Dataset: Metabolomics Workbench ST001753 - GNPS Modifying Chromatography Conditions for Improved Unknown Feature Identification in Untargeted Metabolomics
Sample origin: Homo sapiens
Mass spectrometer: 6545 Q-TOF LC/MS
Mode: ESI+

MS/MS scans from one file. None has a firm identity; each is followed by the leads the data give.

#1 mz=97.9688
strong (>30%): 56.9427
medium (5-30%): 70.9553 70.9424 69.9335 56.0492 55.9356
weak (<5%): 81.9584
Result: Likely inorganic or metal-containing ion.

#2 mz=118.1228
strong (>30%): 72.0812 [C4H10N+] 59.0733 58.0656 [C3H8N+] 44.0500 [C2H6N+]
medium (5-30%): 118.1219 [precursor] 100.1122 [C6H14N+] 74.0969 [C4H12N+] 72.9368 46.0650 [C2H8N+] 45.0342 [C2H5O+]
weak (<5%): 71.9291 70.0645 67.9355 55.9353
Result: [M+H]+ of C6H15NO, probably N,N-Diethylethanolamine, CCN(CC)CCO. Class: Organonitrogen compounds.
Possible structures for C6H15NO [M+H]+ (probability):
N,N-Diethylethanolamine, CCN(CC)CCO, p=80%
none of these, p=20%

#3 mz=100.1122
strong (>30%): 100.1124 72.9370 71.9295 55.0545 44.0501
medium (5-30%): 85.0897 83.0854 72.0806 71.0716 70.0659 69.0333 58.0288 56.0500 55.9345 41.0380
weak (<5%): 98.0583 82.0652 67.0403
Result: Likely formula C6H13N ([M+H]+, ion C6H14N+).

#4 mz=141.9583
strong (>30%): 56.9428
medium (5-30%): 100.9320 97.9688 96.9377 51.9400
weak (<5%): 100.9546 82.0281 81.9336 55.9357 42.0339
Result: Likely inorganic or metal-containing ion.

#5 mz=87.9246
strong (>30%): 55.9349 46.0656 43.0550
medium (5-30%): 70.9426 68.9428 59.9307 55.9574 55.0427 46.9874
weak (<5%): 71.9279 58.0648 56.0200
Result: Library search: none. No formula scored well. Mass differences fit CO to 59.9307.

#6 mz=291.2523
strong (>30%): 89.0591 45.0341 [C2H5O+]
medium (5-30%): 249.1798 219.1722 85.1025 71.0854 [C5H11+] 57.0696 [C4H9+] 43.0544 [C3H7+]
weak (<5%): 218.8834 210.9247 194.8839 189.1618 183.9036 177.1619 175.1485 164.8654 149.1297 147.0411 115.9673 87.0628 43.0188
Result: Tentatively 2-[2-(2-decoxyethoxy)ethoxy]ethanol, CCCCCCCCCCOCCOCCOCCO or a related isomer (C16H34O4, [M+H]+). Class: Organooxygen compounds.
Possible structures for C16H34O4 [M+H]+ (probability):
2-[2-(2-decoxyethoxy)ethoxy]ethanol, CCCCCCCCCCOCCOCCOCCO, p=70%
none of these, p=30%

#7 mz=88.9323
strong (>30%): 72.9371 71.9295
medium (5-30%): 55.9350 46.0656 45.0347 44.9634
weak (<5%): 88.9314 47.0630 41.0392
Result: Likely inorganic or metal-containing ion.

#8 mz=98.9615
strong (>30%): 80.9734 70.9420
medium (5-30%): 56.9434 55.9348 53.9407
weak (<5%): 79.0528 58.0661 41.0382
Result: Likely inorganic or metal-containing ion.

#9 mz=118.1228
strong (>30%): 100.1116 [C6H14N+] 59.0731 58.0657 [C3H8N+] 44.0501 [C2H6N+]
medium (5-30%): 118.1226 [precursor] 74.0962 [C4H12N+] 72.9371 72.0801 [C4H10N+] 45.0337 [C2H5O+]
weak (<5%): 90.0912 71.9284 70.0648 [C4H8N+] 68.9344 55.9348 46.0658
Result: [M+H]+ of C6H15NO, probably N,N-Diethylethanolamine, CCN(CC)CCO. Class: Organonitrogen compounds.
Possible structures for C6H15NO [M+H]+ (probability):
N,N-Diethylethanolamine, CCN(CC)CCO, p=80%
none of these, p=20%

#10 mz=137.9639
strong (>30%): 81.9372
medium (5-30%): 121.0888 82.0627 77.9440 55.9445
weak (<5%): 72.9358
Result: Likely inorganic or metal-containing ion.

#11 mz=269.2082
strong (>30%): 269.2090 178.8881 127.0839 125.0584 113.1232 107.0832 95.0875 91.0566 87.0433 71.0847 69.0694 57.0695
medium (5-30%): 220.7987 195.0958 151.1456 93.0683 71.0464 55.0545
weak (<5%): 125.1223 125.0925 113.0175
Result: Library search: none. No formula scored well. Low-mass fragments fit 71.0847 C5H11+, 69.0694 C5H9+, 57.0695 C4H9+, 55.0545 C4H7+.

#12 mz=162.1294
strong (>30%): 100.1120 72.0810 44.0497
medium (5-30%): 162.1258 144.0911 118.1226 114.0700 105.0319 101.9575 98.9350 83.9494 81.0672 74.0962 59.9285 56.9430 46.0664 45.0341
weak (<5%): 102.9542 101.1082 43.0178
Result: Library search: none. No formula scored well. Low-mass fragments fit 100.1120 C6H14N+, 74.0962 C4H12N+, 72.0810 C4H10N+, 44.0497 C2H6N+.

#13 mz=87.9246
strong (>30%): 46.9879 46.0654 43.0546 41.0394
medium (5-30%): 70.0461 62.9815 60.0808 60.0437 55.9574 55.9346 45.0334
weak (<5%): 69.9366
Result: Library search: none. No formula scored well.

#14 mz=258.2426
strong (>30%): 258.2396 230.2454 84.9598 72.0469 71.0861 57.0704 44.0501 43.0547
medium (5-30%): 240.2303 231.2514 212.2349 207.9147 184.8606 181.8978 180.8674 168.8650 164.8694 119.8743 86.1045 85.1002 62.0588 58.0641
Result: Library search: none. No formula scored well. Low-mass fragments fit 85.1002 C6H13+, 71.0861 C5H11+, 58.0641 C3H8N+, 57.0704 C4H9+, 44.0501 C2H6N+, 43.0547 C3H7+.

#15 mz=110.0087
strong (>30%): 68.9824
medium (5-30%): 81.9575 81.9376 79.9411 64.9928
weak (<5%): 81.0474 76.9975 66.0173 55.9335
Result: Likely inorganic or metal-containing ion.
